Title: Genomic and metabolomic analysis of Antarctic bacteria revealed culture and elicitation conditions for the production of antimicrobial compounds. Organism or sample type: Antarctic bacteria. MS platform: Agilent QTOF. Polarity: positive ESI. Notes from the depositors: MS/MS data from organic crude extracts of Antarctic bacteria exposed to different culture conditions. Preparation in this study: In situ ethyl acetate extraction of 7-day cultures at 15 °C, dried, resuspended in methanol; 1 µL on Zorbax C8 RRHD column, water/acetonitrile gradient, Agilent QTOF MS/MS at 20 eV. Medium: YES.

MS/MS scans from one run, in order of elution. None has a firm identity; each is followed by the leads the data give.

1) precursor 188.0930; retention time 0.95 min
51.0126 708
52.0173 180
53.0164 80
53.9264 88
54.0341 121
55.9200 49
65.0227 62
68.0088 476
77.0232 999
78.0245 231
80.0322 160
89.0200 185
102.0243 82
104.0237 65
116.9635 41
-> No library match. No formula scored well. Fragments with one fitting formula: 77.0232 C2H5O3+, 54.0341 C3H4N+.

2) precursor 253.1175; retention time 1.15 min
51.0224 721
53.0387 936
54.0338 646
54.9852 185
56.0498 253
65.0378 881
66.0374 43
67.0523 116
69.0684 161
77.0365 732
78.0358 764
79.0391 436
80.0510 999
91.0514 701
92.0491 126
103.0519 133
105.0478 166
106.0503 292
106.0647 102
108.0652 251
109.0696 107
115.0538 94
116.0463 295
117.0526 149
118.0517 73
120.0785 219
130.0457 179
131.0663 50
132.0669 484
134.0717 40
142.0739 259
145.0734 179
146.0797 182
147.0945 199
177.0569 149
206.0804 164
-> Tentative composition C12H17N2O4+. This spectrum alone may not be enough to confirm it.

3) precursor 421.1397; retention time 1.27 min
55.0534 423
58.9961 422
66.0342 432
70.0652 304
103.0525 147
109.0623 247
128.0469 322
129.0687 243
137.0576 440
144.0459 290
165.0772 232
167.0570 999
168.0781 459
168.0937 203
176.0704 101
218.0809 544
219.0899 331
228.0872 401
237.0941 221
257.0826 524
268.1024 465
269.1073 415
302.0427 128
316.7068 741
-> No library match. No formula scored well. Fragments with one fitting formula: 70.0652 C4H8N+, 66.0342 C4H4N+, 55.0534 C4H7+. Commonly read as 70.0652 (proline immonium), though other structures fit.

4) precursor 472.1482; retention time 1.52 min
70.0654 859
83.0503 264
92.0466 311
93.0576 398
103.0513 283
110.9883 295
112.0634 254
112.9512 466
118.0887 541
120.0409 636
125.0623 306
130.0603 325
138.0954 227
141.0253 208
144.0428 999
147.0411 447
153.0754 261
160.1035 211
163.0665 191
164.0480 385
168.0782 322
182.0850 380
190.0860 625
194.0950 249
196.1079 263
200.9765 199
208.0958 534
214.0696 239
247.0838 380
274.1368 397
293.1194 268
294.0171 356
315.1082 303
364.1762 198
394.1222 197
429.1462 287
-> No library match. No formula scored well. Fragments with one fitting formula: 83.0503 C5H7O+, 70.0654 C4H8N+. Commonly read as 70.0654 (proline immonium), though other structures fit.

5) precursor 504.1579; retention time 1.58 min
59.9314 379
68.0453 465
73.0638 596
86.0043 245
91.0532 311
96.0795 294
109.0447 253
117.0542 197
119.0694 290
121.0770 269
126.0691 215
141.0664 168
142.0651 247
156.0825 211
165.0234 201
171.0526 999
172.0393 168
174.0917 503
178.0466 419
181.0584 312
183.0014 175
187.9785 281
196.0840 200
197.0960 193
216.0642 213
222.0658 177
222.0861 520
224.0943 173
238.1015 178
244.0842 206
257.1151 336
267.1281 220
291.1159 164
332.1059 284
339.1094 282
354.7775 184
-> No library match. Ranked ion formulas (unconfirmed): C21H27N3NaO10+, score 0.08. Fragments with one fitting formula: 142.0651 C10H8N+, 119.0694 C5H11O3+, 117.0542 C5H9O3+.

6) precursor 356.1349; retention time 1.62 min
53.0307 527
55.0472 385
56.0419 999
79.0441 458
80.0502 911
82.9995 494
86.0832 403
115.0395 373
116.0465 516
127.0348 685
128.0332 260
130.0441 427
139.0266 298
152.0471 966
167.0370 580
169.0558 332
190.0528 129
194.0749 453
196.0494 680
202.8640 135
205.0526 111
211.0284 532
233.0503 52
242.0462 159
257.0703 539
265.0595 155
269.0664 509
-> Tentative composition C20H19N3NaO2+. Another ion of the same compound would help confirm this.
